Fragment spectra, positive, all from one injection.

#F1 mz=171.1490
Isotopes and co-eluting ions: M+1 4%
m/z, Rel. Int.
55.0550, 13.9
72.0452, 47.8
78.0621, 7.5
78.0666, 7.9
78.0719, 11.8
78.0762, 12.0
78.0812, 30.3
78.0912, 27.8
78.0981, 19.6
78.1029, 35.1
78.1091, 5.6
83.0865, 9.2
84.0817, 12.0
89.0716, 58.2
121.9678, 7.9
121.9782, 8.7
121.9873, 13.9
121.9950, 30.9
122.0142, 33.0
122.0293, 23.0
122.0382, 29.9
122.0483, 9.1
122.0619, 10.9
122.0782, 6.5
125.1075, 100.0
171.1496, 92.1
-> Ion formula probably C9H19N2O+. Retention 13 s.

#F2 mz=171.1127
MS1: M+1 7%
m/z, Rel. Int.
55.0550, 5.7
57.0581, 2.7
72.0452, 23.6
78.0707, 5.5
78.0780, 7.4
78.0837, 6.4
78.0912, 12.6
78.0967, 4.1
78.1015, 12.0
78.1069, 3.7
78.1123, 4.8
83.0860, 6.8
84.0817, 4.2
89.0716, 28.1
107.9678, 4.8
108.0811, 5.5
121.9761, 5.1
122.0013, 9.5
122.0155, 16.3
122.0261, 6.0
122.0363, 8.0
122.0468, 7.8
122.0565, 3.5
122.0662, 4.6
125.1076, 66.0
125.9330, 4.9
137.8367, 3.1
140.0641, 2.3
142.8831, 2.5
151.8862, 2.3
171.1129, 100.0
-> Ion formula probably C8H15N2O2+. Likely class: Carboxylic acids and derivatives. Retention 18 s.
Chance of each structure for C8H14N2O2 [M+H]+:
34% 2-methyl-5-propan-2-yl-2,5-dihydropyrazine-3,6-diol, CC1N=C(O)C(C(C)C)N=C1O
66% other
Fragment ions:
171.1129: C8H15N2O2+ (precursor)
125.1076: C7H13N2+ (CH2O2 lost)
108.0811: C7H10N+ (CH5NO2 lost)
89.0716: C3H9N2O+ (C5H6O lost)
84.0817: C5H10N+ (C3H5NO2 lost)
83.0860: C6H11+ (C2H4N2O2 lost)
72.0452: C3H6NO+ (C5H9NO lost)
55.0550: C4H7+

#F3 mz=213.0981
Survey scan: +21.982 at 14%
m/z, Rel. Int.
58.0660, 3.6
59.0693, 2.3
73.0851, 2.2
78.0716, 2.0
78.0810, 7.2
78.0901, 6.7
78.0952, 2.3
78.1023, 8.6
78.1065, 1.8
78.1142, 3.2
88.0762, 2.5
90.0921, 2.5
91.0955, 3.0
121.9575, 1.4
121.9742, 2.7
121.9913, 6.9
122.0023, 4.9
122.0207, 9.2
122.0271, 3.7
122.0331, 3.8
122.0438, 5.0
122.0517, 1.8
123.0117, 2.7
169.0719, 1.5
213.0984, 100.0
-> Ion formula C7H18NO4S+; adduct and structure open. What was isolated is the M+1 isotope of that ion. Retention 25 s.

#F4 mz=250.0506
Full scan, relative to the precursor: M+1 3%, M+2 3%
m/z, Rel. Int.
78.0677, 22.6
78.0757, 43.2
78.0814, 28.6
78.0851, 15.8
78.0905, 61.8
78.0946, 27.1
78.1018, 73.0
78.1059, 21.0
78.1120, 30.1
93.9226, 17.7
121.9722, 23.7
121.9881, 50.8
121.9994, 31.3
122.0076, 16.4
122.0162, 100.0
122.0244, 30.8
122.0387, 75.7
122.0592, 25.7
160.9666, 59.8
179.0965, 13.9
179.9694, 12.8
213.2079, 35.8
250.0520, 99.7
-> Likely inorganic or metal-containing ion. A better scan would help confirm this. Retention 35 s.

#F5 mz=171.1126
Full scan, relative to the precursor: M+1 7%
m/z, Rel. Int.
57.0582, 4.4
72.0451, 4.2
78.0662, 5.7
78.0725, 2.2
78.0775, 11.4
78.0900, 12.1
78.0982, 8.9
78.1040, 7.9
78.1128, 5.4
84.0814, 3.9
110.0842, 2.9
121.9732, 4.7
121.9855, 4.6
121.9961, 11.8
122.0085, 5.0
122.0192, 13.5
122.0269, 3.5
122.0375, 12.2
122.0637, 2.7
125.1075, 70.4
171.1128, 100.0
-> C8H15N2O2+; most likely C8H14N2O2 as [M+H]+. No structure assigned. Retention 96 s.

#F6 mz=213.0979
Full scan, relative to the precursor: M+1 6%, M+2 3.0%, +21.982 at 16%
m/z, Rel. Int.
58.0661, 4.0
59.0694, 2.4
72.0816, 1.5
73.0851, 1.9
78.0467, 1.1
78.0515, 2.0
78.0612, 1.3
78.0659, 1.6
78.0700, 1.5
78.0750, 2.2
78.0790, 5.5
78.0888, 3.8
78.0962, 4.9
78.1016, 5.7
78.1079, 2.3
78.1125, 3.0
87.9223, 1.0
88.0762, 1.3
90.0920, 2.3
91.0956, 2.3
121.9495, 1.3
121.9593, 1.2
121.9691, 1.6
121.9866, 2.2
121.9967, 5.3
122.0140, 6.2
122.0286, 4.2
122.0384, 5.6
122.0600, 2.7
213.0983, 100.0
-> Ion formula C7H18NO4S+; adduct and structure open. What was isolated is the M+1 isotope of that ion. Retention 101 s.

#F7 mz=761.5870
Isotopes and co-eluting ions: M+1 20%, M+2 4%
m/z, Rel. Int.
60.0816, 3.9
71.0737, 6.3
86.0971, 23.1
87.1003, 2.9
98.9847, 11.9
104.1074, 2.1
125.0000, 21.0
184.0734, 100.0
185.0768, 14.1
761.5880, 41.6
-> Ion formula C42H83NO8P+; adduct and structure open. Likely class: Glycerophospholipids. What was isolated is the M+1 isotope of that ion. Retention 132 s.

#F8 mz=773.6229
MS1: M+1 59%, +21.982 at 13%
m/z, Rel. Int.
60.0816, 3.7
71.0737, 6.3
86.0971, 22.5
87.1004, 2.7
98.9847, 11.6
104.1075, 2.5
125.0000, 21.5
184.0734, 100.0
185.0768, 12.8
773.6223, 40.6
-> Probably PC O-36:2, C44H86NO7P, as [M+H]+. What was isolated is the M+1 isotope of that ion. Retention 138 s.

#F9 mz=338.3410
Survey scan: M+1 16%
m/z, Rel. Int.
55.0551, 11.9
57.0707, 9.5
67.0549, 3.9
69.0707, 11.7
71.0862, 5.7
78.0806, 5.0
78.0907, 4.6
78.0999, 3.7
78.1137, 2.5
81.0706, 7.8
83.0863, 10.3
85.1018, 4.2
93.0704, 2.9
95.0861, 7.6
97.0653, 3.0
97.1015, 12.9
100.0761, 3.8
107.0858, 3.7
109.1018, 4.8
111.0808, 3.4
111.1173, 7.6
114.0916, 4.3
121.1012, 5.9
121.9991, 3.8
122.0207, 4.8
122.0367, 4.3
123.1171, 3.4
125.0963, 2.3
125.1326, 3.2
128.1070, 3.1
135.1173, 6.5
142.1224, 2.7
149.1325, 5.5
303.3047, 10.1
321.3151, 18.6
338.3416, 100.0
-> Ion formula C22H44NO+; adduct and structure open. Likely class: Fatty Acyls. Retention 140 s.
Fragment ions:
338.3416: C22H44NO+ (precursor)
149.1325: C11H17+
142.1224: C8H16NO+
135.1173: C10H15+
128.1070: C7H14NO+
125.1326: C9H17+
125.0963: C8H13O+
123.1171: C9H15+
121.1012: C9H13+
114.0916: C6H12NO+
111.1173: C8H15+
111.0808: C7H11O+
109.1018: C8H13+
107.0858: C8H11+
100.0761: C5H10NO+
97.1015: C7H13+
97.0653: C6H9O+
95.0861: C7H11+
93.0704: C7H9+
85.1018: C6H13+
83.0863: C6H11+
81.0706: C6H9+
71.0862: C5H11+
69.0707: C5H9+
67.0549: C5H7+
57.0707: C4H9+
55.0551: C4H7+

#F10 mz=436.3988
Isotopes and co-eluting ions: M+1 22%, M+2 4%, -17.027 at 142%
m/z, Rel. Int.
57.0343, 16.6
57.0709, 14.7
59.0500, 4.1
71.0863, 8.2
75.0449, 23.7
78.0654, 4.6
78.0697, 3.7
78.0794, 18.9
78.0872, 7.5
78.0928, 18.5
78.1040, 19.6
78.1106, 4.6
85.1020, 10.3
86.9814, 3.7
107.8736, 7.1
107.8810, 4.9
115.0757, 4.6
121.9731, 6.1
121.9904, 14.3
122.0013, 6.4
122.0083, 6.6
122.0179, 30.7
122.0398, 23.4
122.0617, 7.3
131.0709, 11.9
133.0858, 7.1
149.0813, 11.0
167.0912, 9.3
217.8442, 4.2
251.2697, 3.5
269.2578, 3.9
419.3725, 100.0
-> Ion formula C24H54NO5+; adduct and structure open. Another ion of the same compound would help confirm this. Retention 140 s.

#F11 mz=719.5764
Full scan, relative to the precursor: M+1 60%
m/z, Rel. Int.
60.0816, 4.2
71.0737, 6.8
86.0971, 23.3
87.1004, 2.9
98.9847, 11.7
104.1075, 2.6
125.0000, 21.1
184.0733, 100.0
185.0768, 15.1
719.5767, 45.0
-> [M+H]+ of PC O-32:1, C40H80NO7P. What was isolated is the M+1 isotope of that ion. Retention 142 s.

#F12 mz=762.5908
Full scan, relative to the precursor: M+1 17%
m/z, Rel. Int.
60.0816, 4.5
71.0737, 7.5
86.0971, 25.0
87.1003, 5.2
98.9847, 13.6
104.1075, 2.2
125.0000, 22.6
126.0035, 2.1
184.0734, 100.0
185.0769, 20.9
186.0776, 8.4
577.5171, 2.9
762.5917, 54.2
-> Ion formula probably C42H83NO8P+. What was isolated is the M+2 isotope of that ion. Retention 142 s.

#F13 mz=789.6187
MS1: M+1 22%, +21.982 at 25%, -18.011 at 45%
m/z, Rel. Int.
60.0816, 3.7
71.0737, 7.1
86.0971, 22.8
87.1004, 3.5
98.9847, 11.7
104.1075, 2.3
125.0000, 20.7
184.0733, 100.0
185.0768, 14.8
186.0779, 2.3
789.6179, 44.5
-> [M+H]+ of PC 36:1, C44H86NO8P. What was isolated is the M+1 isotope of that ion. Retention 142 s.

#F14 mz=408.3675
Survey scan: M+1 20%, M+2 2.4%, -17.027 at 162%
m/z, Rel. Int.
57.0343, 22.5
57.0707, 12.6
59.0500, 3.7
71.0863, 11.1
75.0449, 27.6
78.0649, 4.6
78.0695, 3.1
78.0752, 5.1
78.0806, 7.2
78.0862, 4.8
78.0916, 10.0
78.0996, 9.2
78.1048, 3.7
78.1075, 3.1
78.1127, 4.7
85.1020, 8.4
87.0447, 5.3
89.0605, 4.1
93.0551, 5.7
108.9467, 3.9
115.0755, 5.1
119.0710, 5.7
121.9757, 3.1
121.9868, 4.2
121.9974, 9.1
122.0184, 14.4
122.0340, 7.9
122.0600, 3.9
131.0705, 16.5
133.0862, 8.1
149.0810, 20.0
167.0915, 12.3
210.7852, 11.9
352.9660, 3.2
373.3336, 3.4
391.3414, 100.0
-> Fragments with one fitting formula: 119.0710 C5H11O3+, 93.0551 C3H9O3+, 87.0447 C4H7O2+, 85.1020 C6H13+, 75.0449 C3H7O2+, 71.0863 C5H11+, 57.0707 C4H9+, 57.0343 C3H5O+. No formula scored well. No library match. Retention 144 s.

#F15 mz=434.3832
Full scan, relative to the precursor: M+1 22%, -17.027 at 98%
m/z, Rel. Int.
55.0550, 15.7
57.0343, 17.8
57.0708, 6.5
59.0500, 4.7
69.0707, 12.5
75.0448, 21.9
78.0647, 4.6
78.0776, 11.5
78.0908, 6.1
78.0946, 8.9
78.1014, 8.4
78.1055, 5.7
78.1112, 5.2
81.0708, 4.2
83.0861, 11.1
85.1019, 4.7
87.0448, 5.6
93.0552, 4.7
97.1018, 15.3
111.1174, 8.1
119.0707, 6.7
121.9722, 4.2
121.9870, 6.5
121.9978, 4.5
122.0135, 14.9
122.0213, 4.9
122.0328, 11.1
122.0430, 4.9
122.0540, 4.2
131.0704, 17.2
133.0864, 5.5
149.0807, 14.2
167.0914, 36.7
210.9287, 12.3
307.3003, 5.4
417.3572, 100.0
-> C24H52NO5+; most likely C24H48O5 as [M+NH4]+. No structure assigned. Another ion of the same compound would help confirm this. Retention 144 s.
Fragment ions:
307.3003: C21H39O+
167.0914: C6H15O5+
149.0807: C6H13O4+
131.0704: C6H11O3+
119.0707: C5H11O3+
111.1174: C8H15+
97.1018: C7H13+
93.0552: C3H9O3+
87.0448: C4H7O2+
85.1019: C6H13+
83.0861: C6H11+
81.0708: C6H9+
75.0448: C3H7O2+
69.0707: C5H9+
59.0500: C3H7O+
57.0708: C4H9+
57.0343: C3H5O+
55.0550: C4H7+

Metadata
Species: Mus musculus
Acquired on: Thermo Q Exactive HF hybrid Orbitrap
Treatment: DON (6-diazo-5-oxo-L-norleucine)
Material: cultured cells
Run details: chromatography: HILIC; SeQuant ZIC- pHILIC (150 x 2.1mm, 5um)
Dataset: Targeting Pancreatic Cancer Metabolic Dependencies through Glutamine Antagonism.
